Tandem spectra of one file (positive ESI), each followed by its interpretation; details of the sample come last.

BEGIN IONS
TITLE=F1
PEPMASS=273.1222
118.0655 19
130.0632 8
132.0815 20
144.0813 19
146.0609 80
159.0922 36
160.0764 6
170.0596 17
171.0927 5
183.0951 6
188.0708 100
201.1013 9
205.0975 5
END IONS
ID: Low-mass fragments fit 159.0922 C10H11N2+, 144.0813 C10H10N+, 132.0815 C9H10N+, 118.0655 C8H8N+. Possible markers: 159.0922 (tryptophan immonium). No confident formula. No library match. tR 2.0 min.

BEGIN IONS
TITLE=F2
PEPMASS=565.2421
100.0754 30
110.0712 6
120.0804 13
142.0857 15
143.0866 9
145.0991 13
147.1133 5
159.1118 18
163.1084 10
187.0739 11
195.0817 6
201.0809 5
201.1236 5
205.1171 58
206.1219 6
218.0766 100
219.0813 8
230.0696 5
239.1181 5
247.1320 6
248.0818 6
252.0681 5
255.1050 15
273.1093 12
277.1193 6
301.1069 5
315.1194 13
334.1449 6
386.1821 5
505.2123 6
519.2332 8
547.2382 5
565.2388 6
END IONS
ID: Low-mass fragments fit 163.1084 C6H15N2O3+, 143.0866 C11H11+, 120.0804 C8H10N+, 110.0712 C5H8N3+. No confident formula. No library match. tR 2.9 min.

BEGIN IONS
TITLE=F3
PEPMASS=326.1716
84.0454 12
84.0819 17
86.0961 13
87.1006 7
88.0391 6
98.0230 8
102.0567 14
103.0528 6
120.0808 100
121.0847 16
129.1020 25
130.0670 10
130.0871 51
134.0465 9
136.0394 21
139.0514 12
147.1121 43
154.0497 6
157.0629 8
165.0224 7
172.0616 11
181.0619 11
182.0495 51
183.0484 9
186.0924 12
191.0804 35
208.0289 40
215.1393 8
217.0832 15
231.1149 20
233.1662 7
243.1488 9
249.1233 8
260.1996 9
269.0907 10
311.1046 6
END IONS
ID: Low-mass fragments fit 134.0465 C5H4N5+, 130.0871 C6H12NO2+, 120.0808 C8H10N+, 88.0391 C3H6NO2+, 86.0961 C5H12N+, 84.0454 C4H6NO+. Possible markers: 120.0808 (phenylalanine immonium). No confident formula. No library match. tR 3.2 min.

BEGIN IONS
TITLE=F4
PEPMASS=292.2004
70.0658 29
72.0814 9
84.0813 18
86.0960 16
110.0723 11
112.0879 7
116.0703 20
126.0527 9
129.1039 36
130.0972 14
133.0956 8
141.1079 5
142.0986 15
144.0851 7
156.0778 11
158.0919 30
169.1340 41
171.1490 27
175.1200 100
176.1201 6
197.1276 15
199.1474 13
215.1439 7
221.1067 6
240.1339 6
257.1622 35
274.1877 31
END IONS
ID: Low-mass fragments fit 130.0972 C5H12N3O+, 116.0703 C5H10NO2+, 86.0960 C5H12N+, 84.0813 C5H10N+, 72.0814 C4H10N+, 70.0658 C4H8N+. Possible markers: 86.0960 (leucine or isoleucine immonium), 84.0813 (lysine or pipecolate immonium), 70.0658 (proline immonium). No confident formula. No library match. tR 3.1 min.

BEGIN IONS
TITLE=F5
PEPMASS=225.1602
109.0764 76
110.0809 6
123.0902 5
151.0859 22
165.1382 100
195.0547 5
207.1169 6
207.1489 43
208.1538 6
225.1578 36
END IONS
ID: Ion formula probably C12H21N2O2+. The call may need more than this one scan. tR 2.9 min.
Fragment ions: 225.1578 = precursor; 207.1489 = C12H19N2O+; 165.1382 = C10H17N2+; 109.0764 = C6H9N2+

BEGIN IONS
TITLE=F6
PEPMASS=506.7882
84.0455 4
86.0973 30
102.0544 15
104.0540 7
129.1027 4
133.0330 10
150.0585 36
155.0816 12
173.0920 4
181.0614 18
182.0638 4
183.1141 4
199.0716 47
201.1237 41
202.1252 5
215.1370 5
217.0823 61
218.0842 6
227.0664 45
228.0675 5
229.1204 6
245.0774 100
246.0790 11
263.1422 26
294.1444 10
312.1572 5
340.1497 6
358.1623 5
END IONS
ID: Low-mass fragments fit 102.0544 C4H8NO2+, 86.0973 C5H12N+. Possible markers: 86.0973 (leucine or isoleucine immonium). No confident formula. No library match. tR 3.2 min.

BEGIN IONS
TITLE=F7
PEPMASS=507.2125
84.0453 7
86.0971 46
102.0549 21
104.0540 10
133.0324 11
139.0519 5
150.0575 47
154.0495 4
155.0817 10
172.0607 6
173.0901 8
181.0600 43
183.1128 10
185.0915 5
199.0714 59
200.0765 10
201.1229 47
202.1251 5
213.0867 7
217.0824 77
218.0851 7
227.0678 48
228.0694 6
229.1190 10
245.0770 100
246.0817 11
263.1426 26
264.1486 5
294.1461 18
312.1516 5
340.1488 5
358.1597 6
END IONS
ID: Low-mass fragments fit 102.0549 C4H8NO2+, 86.0971 C5H12N+, 84.0453 C4H6NO+. Possible markers: 86.0971 (leucine or isoleucine immonium). No confident formula. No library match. tR 3.2 min.

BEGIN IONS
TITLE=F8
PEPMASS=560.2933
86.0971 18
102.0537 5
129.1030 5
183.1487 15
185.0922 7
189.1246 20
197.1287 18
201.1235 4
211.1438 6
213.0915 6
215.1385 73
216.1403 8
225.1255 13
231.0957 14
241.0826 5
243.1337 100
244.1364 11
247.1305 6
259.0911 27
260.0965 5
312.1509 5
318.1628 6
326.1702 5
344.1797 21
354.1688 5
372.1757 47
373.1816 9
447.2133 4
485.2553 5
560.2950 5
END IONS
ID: Ion formula probably C24H42N5O10+. tR 3.1 min.
Fragment ions: 560.2950 = precursor; 447.2133 = C23H31N2O7+; 318.1628 = C8H24N5O8+; 312.1509 = C9H22N5O7+; 247.1305 = C10H19N2O5+; 243.1337 = C11H19N2O4+; 241.0826 = C10H13N2O5+; 231.0957 = C7H13N5O4+•; 213.0915 = C14H13O2+; 211.1438 = C11H19N2O2+; 201.1235 = C9H17N2O3+; 197.1287 = C10H17N2O2+; 189.1246 = C8H17N2O3+; 185.0922 = C8H13N2O3+; 129.1030 = C6H13N2O+; 86.0971 = C5H12N+

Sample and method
Source given for the study: food metagenome
Instrument: maXis
This injection: material: turkey; extract: ethanol; method: C18 reversed-phase UHPLC, maXis Impact, positive mode
Dataset: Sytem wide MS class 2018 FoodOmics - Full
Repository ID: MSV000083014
